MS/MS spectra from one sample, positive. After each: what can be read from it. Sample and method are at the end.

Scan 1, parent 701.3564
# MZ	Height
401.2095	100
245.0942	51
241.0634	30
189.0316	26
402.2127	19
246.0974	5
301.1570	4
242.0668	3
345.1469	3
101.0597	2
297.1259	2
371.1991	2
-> Tentative composition C35H59O10P2+. Confidence 0.75. Elutes at 8.4 min.
Peak assignments: 401.2095 = C20H34O6P+; 301.1570 = C15H26O4P+; 245.0942 = C11H18O4P+; 189.0316 = C7H10O4P+

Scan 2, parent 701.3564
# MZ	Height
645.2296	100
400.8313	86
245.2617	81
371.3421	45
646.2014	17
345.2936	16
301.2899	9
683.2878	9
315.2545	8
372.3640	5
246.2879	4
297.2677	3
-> Tentative composition C35H59O10P2+. This scan alone may not settle the call. Much of the strong signal is not assigned to this ion. Elutes at 8.5 min.

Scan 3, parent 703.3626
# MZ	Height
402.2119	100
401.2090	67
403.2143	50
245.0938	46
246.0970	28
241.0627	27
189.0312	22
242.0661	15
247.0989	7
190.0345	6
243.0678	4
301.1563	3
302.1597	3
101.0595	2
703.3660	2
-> Tentative composition C35H59O10P2+. The selected precursor is its M+2 isotope peak. Confidence 0.69. Elutes at 8.5 min.

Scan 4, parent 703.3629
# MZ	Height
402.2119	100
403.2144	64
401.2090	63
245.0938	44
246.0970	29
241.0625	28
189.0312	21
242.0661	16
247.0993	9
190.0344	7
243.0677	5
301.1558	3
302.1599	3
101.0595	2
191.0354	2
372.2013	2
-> Tentative composition C35H59O10P2+. The selected precursor is its M+2 isotope peak. Confidence 0.70. Elutes at 8.6 min.

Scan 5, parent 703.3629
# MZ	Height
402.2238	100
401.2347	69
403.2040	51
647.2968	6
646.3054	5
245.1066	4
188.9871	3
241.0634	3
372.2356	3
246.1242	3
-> Tentative composition C35H59O10P2+. The selected precursor is its M+2 isotope peak. Confidence 0.69. Elutes at 8.6 min.

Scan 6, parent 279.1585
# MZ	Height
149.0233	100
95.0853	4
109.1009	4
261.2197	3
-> Tentatively Dibutyl phthalate, CCCCOC(=O)c1ccccc1C(=O)OCCCC or a related isomer (C16H22O4, [M+H]+). Likely class: Benzene and substituted derivatives. Confidence 0.52. Elutes at 8.6 min.
Peak assignments: 149.0233 = C8H5O3+; 95.0853 = C7H11+
Possible structures for C16H22O4 [M+H]+ (probability): Dibutyl phthalate, CCCCOC(=O)c1ccccc1C(=O)OCCCC (0.52); Diisobutyl phthalate, CC(C)COC(=O)c1ccccc1C(=O)OCC(C)C (0.07); MEHP, CCCCC(CC)COC(=O)c1ccccc1C(=O)O (0.05); not listed (0.36)

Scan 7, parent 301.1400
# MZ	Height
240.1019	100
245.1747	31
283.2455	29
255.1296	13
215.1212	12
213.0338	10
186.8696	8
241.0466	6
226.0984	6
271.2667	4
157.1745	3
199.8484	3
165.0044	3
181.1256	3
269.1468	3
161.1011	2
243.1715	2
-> Tentative composition C16H22NaO4+. This scan alone may not settle the call. Elutes at 8.7 min.

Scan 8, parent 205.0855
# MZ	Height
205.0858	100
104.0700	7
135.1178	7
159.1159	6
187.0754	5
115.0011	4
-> Tentative composition C12H13O3+. This scan alone may not settle the call. Elutes at 8.7 min.

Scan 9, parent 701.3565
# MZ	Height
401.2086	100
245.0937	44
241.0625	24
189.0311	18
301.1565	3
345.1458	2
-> Tentative composition C35H59O10P2+. Confidence 0.75. Elutes at 8.8 min.
Peak assignments: 401.2086 = C20H34O6P+; 245.0937 = C11H18O4P+; 241.0625 = C11H14O4P+; 189.0311 = C7H10O4P+

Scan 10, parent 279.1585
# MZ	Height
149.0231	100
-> Tentatively Dibutyl phthalate, CCCCOC(=O)c1ccccc1C(=O)OCCCC or a related isomer (C16H22O4, [M+H]+). Likely class: Benzene and substituted derivatives. Confidence 0.52. Elutes at 8.9 min.
Peak assignments: 149.0231 = C8H5O3+
Possible structures for C16H22O4 [M+H]+ (probability): Dibutyl phthalate, CCCCOC(=O)c1ccccc1C(=O)OCCCC (0.52); Diisobutyl phthalate, CC(C)COC(=O)c1ccccc1C(=O)OCC(C)C (0.07); MEHP, CCCCC(CC)COC(=O)c1ccccc1C(=O)O (0.05); not listed (0.36)

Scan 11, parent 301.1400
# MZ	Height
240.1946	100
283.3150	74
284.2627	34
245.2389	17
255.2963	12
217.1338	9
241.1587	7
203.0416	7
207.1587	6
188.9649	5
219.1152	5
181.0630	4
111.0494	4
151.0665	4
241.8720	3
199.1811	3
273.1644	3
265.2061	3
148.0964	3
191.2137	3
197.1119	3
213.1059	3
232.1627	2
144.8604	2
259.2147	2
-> Tentative composition C16H22NaO4+. This scan alone may not settle the call. Elutes at 8.9 min.

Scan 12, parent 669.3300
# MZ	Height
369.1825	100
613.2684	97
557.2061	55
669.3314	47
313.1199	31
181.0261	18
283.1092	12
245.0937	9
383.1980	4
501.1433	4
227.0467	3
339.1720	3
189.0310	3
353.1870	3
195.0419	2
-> Precursor loses C4H8 to 613.2684. Formula candidates: C41H46N2NaO5+ (100% of fragment height). Elutes at 8.9 min.

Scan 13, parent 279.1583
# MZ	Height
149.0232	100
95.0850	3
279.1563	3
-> Tentatively Dibutyl phthalate, CCCCOC(=O)c1ccccc1C(=O)OCCCC or a related isomer (C16H22O4, [M+H]+). Likely class: Benzene and substituted derivatives. Confidence 0.52. Elutes at 9.0 min.
Peak assignments: 279.1563 = C16H23O4+ (precursor); 149.0232 = C8H5O3+
Possible structures for C16H22O4 [M+H]+ (probability): Dibutyl phthalate, CCCCOC(=O)c1ccccc1C(=O)OCCCC (0.52); Diisobutyl phthalate, CC(C)COC(=O)c1ccccc1C(=O)OCC(C)C (0.07); MEHP, CCCCC(CC)COC(=O)c1ccccc1C(=O)O (0.05); not listed (0.36)

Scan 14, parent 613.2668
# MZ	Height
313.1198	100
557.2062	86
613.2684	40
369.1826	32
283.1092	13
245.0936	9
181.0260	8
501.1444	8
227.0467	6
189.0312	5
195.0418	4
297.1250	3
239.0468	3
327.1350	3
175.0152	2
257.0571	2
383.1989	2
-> Precursor loses C4H8 to 557.2062. Formula candidates: C30H47O9P2+ (100% of fragment height). Elutes at 9.0 min.

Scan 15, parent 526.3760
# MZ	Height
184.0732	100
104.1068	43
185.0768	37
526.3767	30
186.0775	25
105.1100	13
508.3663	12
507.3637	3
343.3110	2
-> Ion formula C26H55NO7P+; adduct and structure open. Likely class: Glycerophospholipids. The selected precursor is its M+2 isotope peak. Confidence 0.98. Elutes at 9.0 min.

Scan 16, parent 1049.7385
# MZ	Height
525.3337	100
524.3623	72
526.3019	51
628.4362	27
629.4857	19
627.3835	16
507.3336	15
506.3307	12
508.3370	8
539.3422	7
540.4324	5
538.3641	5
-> Tentative composition C52H109N2O14P2+. The selected precursor is its M+2 isotope peak. Elutes at 9.1 min.

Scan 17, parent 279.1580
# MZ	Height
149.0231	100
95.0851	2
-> Tentatively Dibutyl phthalate, CCCCOC(=O)c1ccccc1C(=O)OCCCC or a related isomer (C16H22O4, [M+H]+). Confidence 0.52. Elutes at 9.1 min.
Peak assignments: 149.0231 = C8H5O3+
Possible structures for C16H22O4 [M+H]+ (probability): Dibutyl phthalate, CCCCOC(=O)c1ccccc1C(=O)OCCCC (0.52); Diisobutyl phthalate, CC(C)COC(=O)c1ccccc1C(=O)OCC(C)C (0.07); MEHP, CCCCC(CC)COC(=O)c1ccccc1C(=O)O (0.05); not listed (0.36)

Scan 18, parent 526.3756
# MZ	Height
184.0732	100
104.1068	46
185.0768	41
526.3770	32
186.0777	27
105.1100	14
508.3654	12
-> Ion formula C26H55NO7P+; adduct and structure open. Likely class: Glycerophospholipids. The selected precursor is its M+2 isotope peak. Confidence 0.96. Elutes at 9.2 min.

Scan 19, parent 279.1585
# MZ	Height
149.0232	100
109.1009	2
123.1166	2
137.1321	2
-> Tentatively Dibutyl phthalate, CCCCOC(=O)c1ccccc1C(=O)OCCCC or a related isomer (C16H22O4, [M+H]+). Confidence 0.52. Elutes at 9.3 min.
Peak assignments: 149.0232 = C8H5O3+
Possible structures for C16H22O4 [M+H]+ (probability): Dibutyl phthalate, CCCCOC(=O)c1ccccc1C(=O)OCCCC (0.52); Diisobutyl phthalate, CC(C)COC(=O)c1ccccc1C(=O)OCC(C)C (0.07); MEHP, CCCCC(CC)COC(=O)c1ccccc1C(=O)O (0.05); not listed (0.36)

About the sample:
Instrument: LTQ Velos ETD
Run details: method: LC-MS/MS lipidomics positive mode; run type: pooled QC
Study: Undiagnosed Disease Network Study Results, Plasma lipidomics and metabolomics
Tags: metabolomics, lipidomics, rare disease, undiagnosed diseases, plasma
